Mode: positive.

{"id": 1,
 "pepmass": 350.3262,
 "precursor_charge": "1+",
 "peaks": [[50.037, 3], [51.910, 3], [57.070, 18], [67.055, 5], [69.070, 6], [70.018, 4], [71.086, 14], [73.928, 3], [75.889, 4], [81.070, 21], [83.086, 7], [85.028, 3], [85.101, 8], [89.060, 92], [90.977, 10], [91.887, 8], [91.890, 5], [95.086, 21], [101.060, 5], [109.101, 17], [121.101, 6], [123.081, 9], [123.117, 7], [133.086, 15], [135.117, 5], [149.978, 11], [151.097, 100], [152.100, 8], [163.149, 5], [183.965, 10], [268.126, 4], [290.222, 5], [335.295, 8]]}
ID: Tentatively 2-[2-(2-tridecoxyethoxy)ethoxy]ethanol, CCCCCCCCCCCCCOCCOCCOCCO or a related isomer (C19H40O4, [M+NH4]+). tR 6.6 min.
Peak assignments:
  57.070 = C4H9+
  67.055 = C5H7+
  69.070 = C5H9+
  71.086 = C5H11+
  81.070 = C6H9+
  83.086 = C6H11+
  85.101 = C6H13+
  95.086 = C7H11+
  101.060 = C5H9O2+
  109.101 = C8H13+
  121.101 = C9H13+
  123.081 = C8H11O+
  123.117 = C9H15+
  135.117 = C10H15+
  151.097 = C6H15O4+
  163.149 = C12H19+
Chance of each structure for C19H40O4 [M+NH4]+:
  2-[2-(2-tridecoxyethoxy)ethoxy]ethanol, CCCCCCCCCCCCCOCCOCCOCCO, p=38%
  2-[2-(2-tridecan-2-yloxyethoxy)ethoxy]ethanol, CCCCCCCCCCCC(C)OCCOCCOCCO, p=5%
  2-[2-[2-(11-methyldodecoxy)ethoxy]ethoxy]ethanol, CC(C)CCCCCCCCCCOCCOCCOCCO, p=4%
  not listed, p=53%

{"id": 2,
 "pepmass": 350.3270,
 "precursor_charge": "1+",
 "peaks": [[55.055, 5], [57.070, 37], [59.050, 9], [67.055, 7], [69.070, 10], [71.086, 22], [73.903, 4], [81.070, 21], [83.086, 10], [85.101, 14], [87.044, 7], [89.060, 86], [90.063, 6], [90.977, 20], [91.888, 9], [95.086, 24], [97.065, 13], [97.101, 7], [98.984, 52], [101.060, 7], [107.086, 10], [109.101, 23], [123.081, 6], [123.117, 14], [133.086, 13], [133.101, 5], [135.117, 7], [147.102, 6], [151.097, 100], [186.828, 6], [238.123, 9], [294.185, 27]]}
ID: C19H44NO4+; most likely C19H40O4 as [M+NH4]+. No structure assigned. A better scan would help confirm this. tR 6.8 min.
Peak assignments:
  55.055 = C4H7+
  57.070 = C4H9+
  59.050 = C3H7O+
  67.055 = C5H7+
  69.070 = C5H9+
  71.086 = C5H11+
  81.070 = C6H9+
  83.086 = C6H11+
  85.101 = C6H13+
  87.044 = C4H7O2+
  95.086 = C7H11+
  97.065 = C6H9O+
  97.101 = C7H13+
  101.060 = C5H9O2+
  107.086 = C8H11+
  109.101 = C8H13+
  123.081 = C8H11O+
  123.117 = C9H15+
  133.101 = C10H13+
  135.117 = C10H15+
  147.102 = C7H15O3+
  151.097 = C6H15O4+
Chance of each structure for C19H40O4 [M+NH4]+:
  2-[2-(2-tridecoxyethoxy)ethoxy]ethanol, CCCCCCCCCCCCCOCCOCCOCCO, p=27%
  2-[2-(2-tridecan-2-yloxyethoxy)ethoxy]ethanol, CCCCCCCCCCCC(C)OCCOCCOCCO, p=4%
  2-[2-[2-(11-methyldodecoxy)ethoxy]ethoxy]ethanol, CC(C)CCCCCCCCCCOCCOCCOCCO, p=3%
  not listed, p=66%

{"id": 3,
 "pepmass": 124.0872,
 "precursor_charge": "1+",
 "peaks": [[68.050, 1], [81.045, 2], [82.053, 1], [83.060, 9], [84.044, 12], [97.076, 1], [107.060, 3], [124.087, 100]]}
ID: The ion is C6H10N3+. tR 6.7 min.
Peak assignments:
  68.050 = C4H6N+ (C2H4N2 lost)
  81.045 = C4H5N2+ (C2H5N lost)
  83.060 = C4H7N2+ (C2H3N lost)
  97.076 = C5H9N2+ (HCN lost)
  107.060 = C6H7N2+ (NH3 lost)
  124.087 = C6H10N3+ (precursor)

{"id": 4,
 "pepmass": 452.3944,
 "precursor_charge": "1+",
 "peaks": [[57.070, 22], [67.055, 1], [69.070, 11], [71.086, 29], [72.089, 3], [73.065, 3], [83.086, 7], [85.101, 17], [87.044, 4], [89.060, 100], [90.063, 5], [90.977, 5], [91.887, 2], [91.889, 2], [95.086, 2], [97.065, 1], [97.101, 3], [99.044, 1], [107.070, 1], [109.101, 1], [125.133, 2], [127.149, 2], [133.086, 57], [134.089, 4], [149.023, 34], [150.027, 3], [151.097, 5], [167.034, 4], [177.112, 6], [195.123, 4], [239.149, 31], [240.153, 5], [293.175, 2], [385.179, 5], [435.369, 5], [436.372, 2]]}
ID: Tentatively CCCCCCCCCCCCCCOCCOCCOCCOCCOCCO or a related isomer (C24H50O6, [M+NH4]+). Likely class: Organooxygen compounds. tR 6.8 min.
Peak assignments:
  57.070 = C4H9+
  69.070 = C5H9+
  71.086 = C5H11+
  83.086 = C6H11+
  85.101 = C6H13+
  151.097 = C6H15O4+
  239.149 = C10H23O6+
  435.369 = C24H51O6+ (NH3 lost)
Chance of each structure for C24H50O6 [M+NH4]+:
  CCCCCCCCCCCCCCOCCOCCOCCOCCOCCO, p=32%
  not listed, p=68%

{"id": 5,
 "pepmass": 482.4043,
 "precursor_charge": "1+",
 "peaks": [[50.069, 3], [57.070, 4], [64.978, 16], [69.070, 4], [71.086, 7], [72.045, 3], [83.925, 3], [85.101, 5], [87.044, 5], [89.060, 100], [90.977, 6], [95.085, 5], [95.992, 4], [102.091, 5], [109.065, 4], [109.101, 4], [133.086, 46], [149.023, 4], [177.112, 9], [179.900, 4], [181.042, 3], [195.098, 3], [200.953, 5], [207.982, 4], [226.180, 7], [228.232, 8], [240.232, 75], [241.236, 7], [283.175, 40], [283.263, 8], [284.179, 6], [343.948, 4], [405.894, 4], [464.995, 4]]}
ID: The ion is C25H56NO7+. Likely class: Organooxygen compounds. A better scan would help confirm this. tR 6.7 min.
Peak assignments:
  57.070 = C4H9+
  69.070 = C5H9+
  71.086 = C5H11+
  85.101 = C6H13+
  87.044 = C4H7O2+
  95.085 = C7H11+
  109.065 = C7H9O+
  109.101 = C8H13+
  226.180 = C13H24NO2+
  228.232 = C14H30NO+
  240.232 = C15H30NO+
  283.175 = C12H27O7+

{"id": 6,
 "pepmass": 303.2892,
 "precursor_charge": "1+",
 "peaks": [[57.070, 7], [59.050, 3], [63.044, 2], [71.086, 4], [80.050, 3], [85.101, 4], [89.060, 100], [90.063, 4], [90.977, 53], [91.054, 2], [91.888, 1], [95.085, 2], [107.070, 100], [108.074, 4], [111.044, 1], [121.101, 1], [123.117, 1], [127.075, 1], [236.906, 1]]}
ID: Tentatively 2-(2-tetradecoxyethoxy)ethanol, CCCCCCCCCCCCCCOCCOCCO or a related isomer (C18H38O3, [M+H]+). tR 6.7 min.
Peak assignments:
  57.070 = C4H9+
  71.086 = C5H11+
  107.070 = C4H11O3+
Chance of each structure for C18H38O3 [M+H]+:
  2-(2-tetradecoxyethoxy)ethanol, CCCCCCCCCCCCCCOCCOCCO, p=54%
  not listed, p=46%

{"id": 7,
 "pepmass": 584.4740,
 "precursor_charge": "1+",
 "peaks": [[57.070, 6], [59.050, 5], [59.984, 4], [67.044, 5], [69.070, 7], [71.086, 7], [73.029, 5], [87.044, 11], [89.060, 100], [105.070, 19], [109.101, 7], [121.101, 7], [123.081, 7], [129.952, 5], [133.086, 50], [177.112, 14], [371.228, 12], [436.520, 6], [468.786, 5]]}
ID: Tentatively CCCCCCCCCCCCCCOCCOCCOCCOCCOCCOCCOCCOCCO or a related isomer (C30H62O9, [M+NH4]+). Likely class: Organooxygen compounds. tR 6.7 min.
Peak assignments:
  57.070 = C4H9+
  59.050 = C3H7O+
  69.070 = C5H9+
  71.086 = C5H11+
  73.029 = C3H5O2+
  87.044 = C4H7O2+
  89.060 = C4H9O2+
  105.070 = C8H9+
  109.101 = C8H13+
  121.101 = C9H13+
  123.081 = C8H11O+
  133.086 = C6H13O3+
  177.112 = C8H17O4+
  371.228 = C16H35O9+
Chance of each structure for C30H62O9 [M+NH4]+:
  CCCCCCCCCCCCCCOCCOCCOCCOCCOCCOCCOCCOCCO, p=56%
  not listed, p=44%

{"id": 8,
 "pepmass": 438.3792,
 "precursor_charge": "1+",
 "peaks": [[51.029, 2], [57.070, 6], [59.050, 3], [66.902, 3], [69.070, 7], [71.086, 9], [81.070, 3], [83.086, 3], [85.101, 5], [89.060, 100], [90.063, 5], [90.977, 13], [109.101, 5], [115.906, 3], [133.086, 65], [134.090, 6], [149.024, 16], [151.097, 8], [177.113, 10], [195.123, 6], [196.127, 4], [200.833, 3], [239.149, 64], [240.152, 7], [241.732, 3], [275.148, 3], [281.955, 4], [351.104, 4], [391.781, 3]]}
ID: C23H52NO6+; most likely C23H48O6 as [M+NH4]+. No structure assigned. Likely class: Organooxygen compounds. tR 6.6 min.
Peak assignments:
  57.070 = C4H9+
  69.070 = C5H9+
  71.086 = C5H11+
  85.101 = C6H13+
  109.101 = C8H13+
  151.097 = C6H15O4+
  195.123 = C8H19O5+
  239.149 = C10H23O6+
Chance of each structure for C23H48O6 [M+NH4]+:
  2-[2-[2-[2-(2-tridecoxyethoxy)ethoxy]ethoxy]ethoxy]ethanol, CCCCCCCCCCCCCOCCOCCOCCOCCOCCO, p=13%
  CCCCCCCCCCCC(C)OCCOCCOCCOCCOCCO (in silico), p=8%
  CCCCCCCC(CCCCC)OCCOCCOCCOCCOCCO, p=3%
  not listed, p=76%

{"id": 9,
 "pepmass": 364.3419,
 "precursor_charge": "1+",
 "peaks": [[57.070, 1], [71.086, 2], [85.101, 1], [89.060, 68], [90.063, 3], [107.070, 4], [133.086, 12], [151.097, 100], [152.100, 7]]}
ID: Tentatively 2-[2-(2-tetradecoxyethoxy)ethoxy]ethanol, CCCCCCCCCCCCCCOCCOCCOCCO or a related isomer (C20H42O4, [M+NH4]+). tR 6.6 min.
Peak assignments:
  151.097 = C6H15O4+
Chance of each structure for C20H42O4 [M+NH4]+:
  2-[2-(2-tetradecoxyethoxy)ethoxy]ethanol, CCCCCCCCCCCCCCOCCOCCOCCO, p=59%
  not listed, p=41%

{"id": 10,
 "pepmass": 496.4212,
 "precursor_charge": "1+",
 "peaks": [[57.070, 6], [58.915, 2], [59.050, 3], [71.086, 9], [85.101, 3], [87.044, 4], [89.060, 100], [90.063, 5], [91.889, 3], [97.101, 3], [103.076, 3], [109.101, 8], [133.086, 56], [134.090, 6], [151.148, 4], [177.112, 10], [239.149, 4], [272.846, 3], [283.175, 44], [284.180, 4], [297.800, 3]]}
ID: C26H58NO7+; most likely C26H54O7 as [M+NH4]+. No structure assigned. tR 6.8 min.
Peak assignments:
  57.070 = C4H9+
  71.086 = C5H11+
  87.044 = C4H7O2+
  109.101 = C8H13+
  283.175 = C12H27O7+
Chance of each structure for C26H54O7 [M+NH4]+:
  3,6,9,12,15,18-Hexaoxadotriacontan-1-ol, CCCCCCCCCCCCCCOCCOCCOCCOCCOCCOCCO, p=30%
  CCCCCCCCCCCCC(C)OCCOCCOCCOCCOCCOCCO (in silico), p=7%
  not listed, p=63%

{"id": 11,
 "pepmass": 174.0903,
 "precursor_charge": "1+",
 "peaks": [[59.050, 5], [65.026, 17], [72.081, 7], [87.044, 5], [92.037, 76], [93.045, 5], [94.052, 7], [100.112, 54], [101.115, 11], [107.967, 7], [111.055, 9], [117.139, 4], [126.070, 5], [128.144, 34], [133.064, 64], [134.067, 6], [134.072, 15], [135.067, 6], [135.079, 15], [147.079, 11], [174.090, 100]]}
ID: Neutral losses: HCN to 147.079. Fragments with one fitting formula: 135.067 C6H7N4+, 134.072 C7H8N3+, 100.112 C6H14N+, 72.081 C4H10N+. tR 6.8 min.

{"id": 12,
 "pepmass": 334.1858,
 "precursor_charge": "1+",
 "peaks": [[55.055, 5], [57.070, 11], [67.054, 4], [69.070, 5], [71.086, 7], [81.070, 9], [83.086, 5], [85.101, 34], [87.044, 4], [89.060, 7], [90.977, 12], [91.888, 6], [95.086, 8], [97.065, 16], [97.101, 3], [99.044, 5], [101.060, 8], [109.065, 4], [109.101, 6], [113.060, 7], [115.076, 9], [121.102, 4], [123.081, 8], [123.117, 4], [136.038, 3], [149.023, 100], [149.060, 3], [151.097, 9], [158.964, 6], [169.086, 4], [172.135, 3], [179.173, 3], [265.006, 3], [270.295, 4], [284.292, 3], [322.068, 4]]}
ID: Ion formula probably C15H28NO7+. tR 6.8 min.
Peak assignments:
  55.055 = C4H7+
  57.070 = C4H9+
  69.070 = C5H9+
  71.086 = C5H11+
  81.070 = C6H9+
  83.086 = C6H11+
  85.101 = C6H13+
  89.060 = C4H9O2+
  95.086 = C7H11+
  97.065 = C6H9O+
  99.044 = C5H7O2+
  101.060 = C5H9O2+
  109.065 = C7H9O+
  109.101 = C8H13+
  113.060 = C6H9O2+
  115.076 = C6H11O2+
  123.081 = C8H11O+
  123.117 = C9H15+
  149.023 = C8H5O3+
  151.097 = C6H15O4+
  169.086 = C9H13O3+

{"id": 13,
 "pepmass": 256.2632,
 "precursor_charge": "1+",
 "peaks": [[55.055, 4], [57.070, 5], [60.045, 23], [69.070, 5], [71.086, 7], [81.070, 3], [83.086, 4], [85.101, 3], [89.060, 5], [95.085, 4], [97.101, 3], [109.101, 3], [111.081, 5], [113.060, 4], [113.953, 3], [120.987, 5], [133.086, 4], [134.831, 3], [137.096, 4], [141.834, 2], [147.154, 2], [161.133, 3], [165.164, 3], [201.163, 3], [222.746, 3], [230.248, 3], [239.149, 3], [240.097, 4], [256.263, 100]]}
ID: C16H34NO+; most likely C16H33NO as [M+H]+. No structure assigned. tR 6.8 min.
Peak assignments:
  55.055 = C4H7+
  57.070 = C4H9+
  60.045 = C2H6NO+
  69.070 = C5H9+
  71.086 = C5H11+
  81.070 = C6H9+
  83.086 = C6H11+
  85.101 = C6H13+
  95.085 = C7H11+
  97.101 = C7H13+
  109.101 = C8H13+
  111.081 = C7H11O+
  230.248 = C14H32NO+ (C2H2 lost)
  256.263 = C16H34NO+ (precursor)

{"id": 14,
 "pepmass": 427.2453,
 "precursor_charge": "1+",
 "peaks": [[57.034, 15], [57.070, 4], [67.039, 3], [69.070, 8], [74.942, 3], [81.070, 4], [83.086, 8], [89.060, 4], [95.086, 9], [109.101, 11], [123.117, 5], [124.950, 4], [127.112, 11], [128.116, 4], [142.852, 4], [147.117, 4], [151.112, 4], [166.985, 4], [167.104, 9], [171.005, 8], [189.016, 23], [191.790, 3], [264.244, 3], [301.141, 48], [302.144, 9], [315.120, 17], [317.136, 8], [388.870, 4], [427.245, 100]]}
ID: Ion formula probably C24H36NaO5+. tR 6.7 min.
Peak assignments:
  57.034 = C3H5O+
  57.070 = C4H9+
  69.070 = C5H9+
  81.070 = C6H9+
  83.086 = C6H11+
  95.086 = C7H11+
  109.101 = C8H13+
  123.117 = C9H15+
  127.112 = C8H15O+
  147.117 = C11H15+
  151.112 = C10H15O+
  167.104 = C8H16NaO2+
  189.016 = C8H6NaO4+
  301.141 = C16H22NaO4+
  315.120 = C16H20NaO5+
  317.136 = C16H22NaO5+
  427.245 = C24H36NaO5+ (precursor)

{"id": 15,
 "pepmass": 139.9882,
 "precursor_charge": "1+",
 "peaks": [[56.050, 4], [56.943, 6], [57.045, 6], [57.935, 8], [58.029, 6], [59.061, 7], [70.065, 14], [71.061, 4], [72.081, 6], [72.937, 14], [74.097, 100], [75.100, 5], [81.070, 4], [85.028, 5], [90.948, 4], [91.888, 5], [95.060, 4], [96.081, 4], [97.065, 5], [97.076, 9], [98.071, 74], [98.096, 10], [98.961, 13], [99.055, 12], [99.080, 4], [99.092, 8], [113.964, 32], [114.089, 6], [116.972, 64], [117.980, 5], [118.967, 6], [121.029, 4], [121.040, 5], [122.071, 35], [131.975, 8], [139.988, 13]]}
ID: Likely inorganic or metal-containing ion. A better scan would help confirm this. tR 6.7 min.

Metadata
MS platform: Q Exactive
Run type: blank
Title: Schizophrenia and aging study
Keywords: Metabolomics, Stool, LC/MS
